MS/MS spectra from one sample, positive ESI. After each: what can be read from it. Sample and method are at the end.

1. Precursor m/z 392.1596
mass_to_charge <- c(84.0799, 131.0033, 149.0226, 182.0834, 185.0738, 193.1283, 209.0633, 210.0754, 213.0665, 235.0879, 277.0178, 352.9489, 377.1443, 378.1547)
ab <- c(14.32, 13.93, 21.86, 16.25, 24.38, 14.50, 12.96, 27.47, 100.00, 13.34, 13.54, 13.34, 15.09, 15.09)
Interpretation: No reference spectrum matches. Formula: undetermined. Low-mass fragments fit 84.0799 C5H10N+. RT = 4.5 min

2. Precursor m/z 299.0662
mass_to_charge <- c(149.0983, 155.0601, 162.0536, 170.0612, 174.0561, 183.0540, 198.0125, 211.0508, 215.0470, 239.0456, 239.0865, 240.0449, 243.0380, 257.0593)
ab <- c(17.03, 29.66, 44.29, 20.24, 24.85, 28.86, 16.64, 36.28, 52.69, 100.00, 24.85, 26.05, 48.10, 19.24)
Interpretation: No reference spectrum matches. Formula: undetermined. Losses from the precursor: C2H4O2 to 239.0456. RT = 4.4 min

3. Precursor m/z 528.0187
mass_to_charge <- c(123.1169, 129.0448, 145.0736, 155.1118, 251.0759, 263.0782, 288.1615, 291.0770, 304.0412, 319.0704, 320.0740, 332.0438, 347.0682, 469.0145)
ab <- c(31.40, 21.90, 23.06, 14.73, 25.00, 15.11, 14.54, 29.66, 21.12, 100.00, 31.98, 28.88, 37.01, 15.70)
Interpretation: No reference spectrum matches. Formula: undetermined. Low-mass fragments fit 123.1169 C9H15+. RT = 4.2 min

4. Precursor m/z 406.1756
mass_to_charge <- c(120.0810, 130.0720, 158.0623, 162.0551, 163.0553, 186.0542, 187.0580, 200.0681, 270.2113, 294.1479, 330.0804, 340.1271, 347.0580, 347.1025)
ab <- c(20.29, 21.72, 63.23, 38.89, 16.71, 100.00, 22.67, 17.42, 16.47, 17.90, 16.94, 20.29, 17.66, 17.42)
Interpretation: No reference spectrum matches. Formula: undetermined. Losses from the precursor: C3H9N to 347.1025. Low-mass fragments fit 120.0810 C8H10N+. Often a marker: 120.0810 (phenylalanine immonium); isomers are possible. RT = 4.3 min

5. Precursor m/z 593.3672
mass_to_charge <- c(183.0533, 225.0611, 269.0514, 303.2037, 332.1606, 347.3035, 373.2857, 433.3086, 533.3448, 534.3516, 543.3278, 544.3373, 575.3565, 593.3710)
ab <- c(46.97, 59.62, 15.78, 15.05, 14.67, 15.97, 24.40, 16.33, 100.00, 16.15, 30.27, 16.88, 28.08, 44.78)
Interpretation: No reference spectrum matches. Formula: undetermined. Losses from the precursor: H2O to 575.3565, C2H4O2 to 533.3448. RT = 8.3 min

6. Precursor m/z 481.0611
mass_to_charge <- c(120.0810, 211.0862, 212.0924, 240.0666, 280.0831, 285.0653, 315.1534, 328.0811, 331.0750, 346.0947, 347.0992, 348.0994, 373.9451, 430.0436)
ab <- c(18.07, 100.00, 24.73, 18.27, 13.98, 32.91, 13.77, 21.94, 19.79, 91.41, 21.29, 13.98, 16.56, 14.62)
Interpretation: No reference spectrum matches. Candidate ion formulas, none certain: C15H22N4O8PS2+ (score 0.11, explains 88%). Low-mass fragments fit 120.0810 C8H10N+. Often a marker: 120.0810 (phenylalanine immonium); isomers are possible. RT = 5.1 min

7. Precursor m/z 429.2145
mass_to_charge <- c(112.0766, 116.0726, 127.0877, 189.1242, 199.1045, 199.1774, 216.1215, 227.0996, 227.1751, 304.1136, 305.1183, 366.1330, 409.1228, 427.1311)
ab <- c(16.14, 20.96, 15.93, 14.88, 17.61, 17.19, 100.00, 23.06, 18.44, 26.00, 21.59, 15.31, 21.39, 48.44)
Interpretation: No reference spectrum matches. Formula: undetermined. Low-mass fragments fit 127.0877 C6H11N2O+, 112.0766 C6H10NO+. RT = 3.5 min

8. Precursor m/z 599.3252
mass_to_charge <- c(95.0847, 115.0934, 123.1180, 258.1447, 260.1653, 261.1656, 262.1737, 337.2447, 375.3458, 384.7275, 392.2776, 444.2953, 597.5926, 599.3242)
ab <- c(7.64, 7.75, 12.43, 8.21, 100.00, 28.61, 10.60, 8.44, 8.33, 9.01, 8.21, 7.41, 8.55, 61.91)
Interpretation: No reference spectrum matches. Formula: undetermined. Low-mass fragments fit 123.1180 C9H15+. RT = 9.9 min

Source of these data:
Species named by the depositors: Homo sapiens
MS platform: maXis
Study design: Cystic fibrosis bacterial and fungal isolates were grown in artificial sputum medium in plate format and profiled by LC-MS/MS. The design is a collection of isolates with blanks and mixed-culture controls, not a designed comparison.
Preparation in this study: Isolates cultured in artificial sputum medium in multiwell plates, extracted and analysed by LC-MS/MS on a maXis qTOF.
Medium: artificial sputum medium
Material: culture
Study: CF Strains ASM Media
